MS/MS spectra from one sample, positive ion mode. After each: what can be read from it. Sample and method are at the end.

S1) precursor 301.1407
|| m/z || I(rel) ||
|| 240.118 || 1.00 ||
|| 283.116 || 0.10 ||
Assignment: Ion formula C16H22NaO4+; adduct and structure open. This ion alone may not settle the call. Some main peaks are unassigned, so the spectrum may be mixed. RT 6.1 min.

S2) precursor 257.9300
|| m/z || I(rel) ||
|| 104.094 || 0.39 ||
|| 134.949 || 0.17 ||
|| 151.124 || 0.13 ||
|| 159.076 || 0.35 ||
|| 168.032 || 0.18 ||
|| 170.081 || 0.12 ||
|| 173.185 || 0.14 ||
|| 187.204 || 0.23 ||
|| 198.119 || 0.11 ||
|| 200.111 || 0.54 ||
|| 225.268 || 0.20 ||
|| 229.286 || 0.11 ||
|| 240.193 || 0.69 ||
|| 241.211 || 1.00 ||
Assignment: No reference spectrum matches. Formula: undetermined. RT 6.2 min.

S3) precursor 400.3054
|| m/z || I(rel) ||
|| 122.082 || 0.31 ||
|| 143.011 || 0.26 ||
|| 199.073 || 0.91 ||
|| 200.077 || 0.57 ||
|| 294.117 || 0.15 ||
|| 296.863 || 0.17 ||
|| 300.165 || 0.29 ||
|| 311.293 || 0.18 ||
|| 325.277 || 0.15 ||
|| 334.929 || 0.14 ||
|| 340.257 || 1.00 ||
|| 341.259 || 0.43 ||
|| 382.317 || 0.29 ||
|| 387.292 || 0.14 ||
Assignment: Tentative composition C22H42NO5+. This scan alone may not settle the call. RT 6.4 min.

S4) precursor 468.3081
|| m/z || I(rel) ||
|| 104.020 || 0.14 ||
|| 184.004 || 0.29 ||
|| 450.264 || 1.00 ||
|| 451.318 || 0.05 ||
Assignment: Ion formula C22H47NO7P+; adduct and structure open. This scan alone may not settle the call. Some main peaks are unassigned, so the spectrum may be mixed. RT 6.4 min.

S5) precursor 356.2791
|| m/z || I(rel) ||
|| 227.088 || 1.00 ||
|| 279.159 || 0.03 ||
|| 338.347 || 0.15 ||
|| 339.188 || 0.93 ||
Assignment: Ion formula C20H38NO4+; adduct and structure open. This scan alone may not settle the call. Some main peaks are unassigned, so the spectrum may be mixed. RT 6.5 min.

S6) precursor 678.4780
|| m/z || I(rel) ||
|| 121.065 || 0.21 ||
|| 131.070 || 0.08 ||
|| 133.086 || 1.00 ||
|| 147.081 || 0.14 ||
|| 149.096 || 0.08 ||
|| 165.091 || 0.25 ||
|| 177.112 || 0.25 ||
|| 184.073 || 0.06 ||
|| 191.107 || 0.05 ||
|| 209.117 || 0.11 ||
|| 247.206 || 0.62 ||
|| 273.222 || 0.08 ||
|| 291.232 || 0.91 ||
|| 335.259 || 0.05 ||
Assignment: Tentatively CCCCCCCCCc1ccc(OCCOCCOCCOCCOCCOCCOCCOCCOCCOCCO)cc1 or a related isomer (C35H64O11, [M+NH4]+). Likely class: Phenol ethers. Confidence 0.53. RT 6.5 min.
Chance of each structure for C35H64O11 [M+NH4]+: CCCCCCCCCc1ccc(OCCOCCOCCOCCOCCOCCOCCOCCOCCOCCO)cc1 34% | CC(C)CC(C)CC(C)c1ccc(OCCOCCOCCOCCOCCOCCOCCOCCOCCOCCO)cc1 6% | CCC(C)CCC(CC)c1ccc(OCCOCCOCCOCCOCCOCCOCCOCCOCCOCCO)cc1 6% | CCCCCCC(C)(C)c1ccc(OCCOCCOCCOCCOCCOCCOCCOCCOCCOCCO)cc1 4% | CC(C)CCCCCCc1ccc(OCCOCCOCCOCCOCCOCCOCCOCCOCCOCCO)cc1 3% | something else 47%
Peaks: 335.259 C21H35O3+ | 291.232 C19H31O2+ | 273.222 C19H29O+ | 247.206 C17H27O+ | 209.117 C12H17O3+ | 191.107 C12H15O2+ | 177.112 C8H17O4+ | 165.091 C10H13O2+ | 149.096 C10H13O+ | 147.081 C10H11O+ | 133.086 C6H13O3+ | 131.070 C6H11O3+ | 121.065 C8H9O+

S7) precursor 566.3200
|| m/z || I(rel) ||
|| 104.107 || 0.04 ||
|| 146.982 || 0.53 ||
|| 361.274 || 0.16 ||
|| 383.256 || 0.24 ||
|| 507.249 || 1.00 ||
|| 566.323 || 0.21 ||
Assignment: Likely the lipid LPC 20:4 (C28H50NO7P, [M+Na]+). Confidence 0.85. RT 6.6 min.
Peaks: 566.323 precursor | 507.249 C25H41NaO7P+ loss of C3H9N | 361.274 C23H37O3+ | 146.982 C2H5NaO4P+ | 104.107 C5H14NO+

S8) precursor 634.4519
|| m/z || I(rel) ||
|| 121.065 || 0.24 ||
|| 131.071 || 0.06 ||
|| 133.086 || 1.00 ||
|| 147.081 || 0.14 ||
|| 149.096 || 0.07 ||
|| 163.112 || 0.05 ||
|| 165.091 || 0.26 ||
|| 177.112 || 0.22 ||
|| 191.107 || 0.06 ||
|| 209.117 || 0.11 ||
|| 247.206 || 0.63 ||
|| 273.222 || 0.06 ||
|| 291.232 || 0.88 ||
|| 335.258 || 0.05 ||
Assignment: Tentatively Nonoxynol-9, CCCCCCCCCc1ccc(OCCOCCOCCOCCOCCOCCOCCOCCOCCO)cc1 (C33H60O10, [M+NH4]+). Likely class: Phenol ethers. Confidence 0.52. RT 6.6 min.
Chance of each structure for C33H60O10 [M+NH4]+: Nonoxynol-9, CCCCCCCCCc1ccc(OCCOCCOCCOCCOCCOCCOCCOCCOCCO)cc1 52% | CCC(C)CCC(CC)c1ccc(OCCOCCOCCOCCOCCOCCOCCOCCOCCO)cc1 7% | CCC(C)CC(C)(CC)c1ccc(OCCOCCOCCOCCOCCOCCOCCOCCOCCO)cc1 6% | CCCCCCC(C)(C)c1ccc(OCCOCCOCCOCCOCCOCCOCCOCCOCCO)cc1 5% | something else 30%
Peaks: 335.258 C21H35O3+ | 291.232 C19H31O2+ | 273.222 C19H29O+ | 247.206 C17H27O+ | 209.117 C12H17O3+ | 191.107 C12H15O2+ | 177.112 C8H17O4+ | 165.091 C10H13O2+ | 163.112 C11H15O+ | 149.096 C10H13O+ | 147.081 C10H11O+ | 133.086 C6H13O3+ | 131.071 C6H11O3+ | 121.065 C8H9O+

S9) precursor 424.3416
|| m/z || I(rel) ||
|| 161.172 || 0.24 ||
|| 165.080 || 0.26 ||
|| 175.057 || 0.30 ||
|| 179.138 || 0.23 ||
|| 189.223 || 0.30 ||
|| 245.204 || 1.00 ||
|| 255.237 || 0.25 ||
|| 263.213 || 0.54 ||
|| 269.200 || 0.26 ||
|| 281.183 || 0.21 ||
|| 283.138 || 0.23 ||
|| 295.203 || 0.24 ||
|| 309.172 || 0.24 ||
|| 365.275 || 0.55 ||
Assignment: Tentative composition C25H46NO4+. This scan alone may not settle the call. Some main peaks are unassigned, so the spectrum may be mixed. RT 6.6 min.

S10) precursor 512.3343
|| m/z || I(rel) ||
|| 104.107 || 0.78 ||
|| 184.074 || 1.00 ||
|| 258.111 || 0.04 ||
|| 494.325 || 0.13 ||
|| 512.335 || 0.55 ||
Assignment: A weak lead: LPC 16:0;O, C24H50NO8P, [M+H]+. Confidence 0.97. RT 6.7 min.
Peaks: 512.335 precursor | 494.325 C24H49NO7P+ loss of H2O | 258.111 C8H21NO6P+ | 184.074 C5H15NO4P+ | 104.107 C5H14NO+

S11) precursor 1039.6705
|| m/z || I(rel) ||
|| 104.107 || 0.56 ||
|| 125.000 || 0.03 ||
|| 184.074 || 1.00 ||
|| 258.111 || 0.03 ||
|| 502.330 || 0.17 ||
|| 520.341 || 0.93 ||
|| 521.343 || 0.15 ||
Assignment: Tentative composition C52H101N2O14P2+. Likely class: Glycerophospholipids. Confidence 0.84. RT 6.9 min.
Peaks: 184.074 C5H15NO4P+ | 104.107 C5H14NO+

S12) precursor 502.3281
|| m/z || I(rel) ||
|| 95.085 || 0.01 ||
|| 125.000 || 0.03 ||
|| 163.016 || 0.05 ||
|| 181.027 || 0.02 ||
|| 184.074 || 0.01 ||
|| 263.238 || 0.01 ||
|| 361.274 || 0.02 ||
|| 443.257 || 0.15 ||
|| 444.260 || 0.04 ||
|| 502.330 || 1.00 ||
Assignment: Tentative composition C26H49NO6P+. Confidence 0.88. RT 6.9 min.
Peaks: 502.330 precursor | 443.257 C23H40O6P+ loss of C3H9N | 361.274 C23H37O3+ | 184.074 C5H15NO4P+ | 181.027 C5H10O5P+ | 163.016 C5H8O4P+ | 125.000 C2H6O4P+

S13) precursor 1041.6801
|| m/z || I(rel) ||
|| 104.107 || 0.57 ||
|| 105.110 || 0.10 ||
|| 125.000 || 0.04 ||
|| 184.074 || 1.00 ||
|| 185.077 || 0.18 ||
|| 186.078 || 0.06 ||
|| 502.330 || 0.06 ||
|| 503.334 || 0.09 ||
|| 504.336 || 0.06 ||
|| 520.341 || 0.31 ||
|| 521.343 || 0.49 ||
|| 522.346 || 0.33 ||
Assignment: Tentative composition C52H101N2O14P2+. What was isolated is the M+2 isotope of that ion. Confidence 0.70. RT 6.9 min.

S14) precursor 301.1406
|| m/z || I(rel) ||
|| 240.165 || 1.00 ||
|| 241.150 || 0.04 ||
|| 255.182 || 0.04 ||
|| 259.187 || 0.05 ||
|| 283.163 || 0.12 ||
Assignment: Ion formula C16H22NaO4+; adduct and structure open. This ion alone may not settle the call. Some main peaks are unassigned, so the spectrum may be mixed. RT 7.1 min.

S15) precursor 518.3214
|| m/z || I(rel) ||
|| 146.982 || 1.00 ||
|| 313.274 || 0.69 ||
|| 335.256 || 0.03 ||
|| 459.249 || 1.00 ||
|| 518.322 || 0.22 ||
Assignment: A weak lead: LPC 16:0, C24H50NO7P, [M+Na]+. Confidence 0.64. RT 7.3 min.
Peaks: 518.322 precursor | 459.249 C21H41NaO7P+ loss of C3H9N | 313.274 C19H37O3+ | 146.982 C2H5NaO4P+

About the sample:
Organism or sample type: Homo sapiens
MS platform: LTQ Velos ETD
Material: blood plasma
Clinical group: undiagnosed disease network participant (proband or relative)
Method: LC-MS/MS lipidomics, positive mode
Study: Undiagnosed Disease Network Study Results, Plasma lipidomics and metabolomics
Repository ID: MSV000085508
